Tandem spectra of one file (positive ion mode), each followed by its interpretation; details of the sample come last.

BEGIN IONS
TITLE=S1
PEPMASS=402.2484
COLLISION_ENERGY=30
88.1119 999 C5H14N+
74.0961 699 C4H12N+
97.0646 652 C6H9O+
55.0364 578
END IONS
Tentative composition C20H36NO7+. This ion alone may not settle the call. The spectrum may be mixed. Observed at 1783 s.

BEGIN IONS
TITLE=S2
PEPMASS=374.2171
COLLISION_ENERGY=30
88.1119 999 C5H14N+
74.0965 623 C4H12N+
128.0916 399
70.9239 358
349.3060 351
60.0318 349
END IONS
Tentative composition C18H32NO7+. This scan alone may not settle the call. The spectrum may be mixed. Observed at 1783 s.

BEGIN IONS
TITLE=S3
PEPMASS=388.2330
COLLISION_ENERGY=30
88.1120 999 C5H14N+
59.0604 275
115.0754 200 C6H11O2+
74.0965 186 C4H12N+
250.7374 164
END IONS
Tentative composition C19H34NO7+. This scan alone may not settle the call. The spectrum may be mixed. Observed at 1783 s.

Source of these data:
Organism or sample type: Caenorhabditis elegans
Acquired on: Thermo Orbitrap ID-X Tribrid
Sample: method: positive mode lipidomics, C18; medium: NGM plates with OP50, 51 mM NaCl; time: day 1 adult; material: whole worms (day 1 adults); genotype: wild type; sample source: C.Elegans tissue
Title: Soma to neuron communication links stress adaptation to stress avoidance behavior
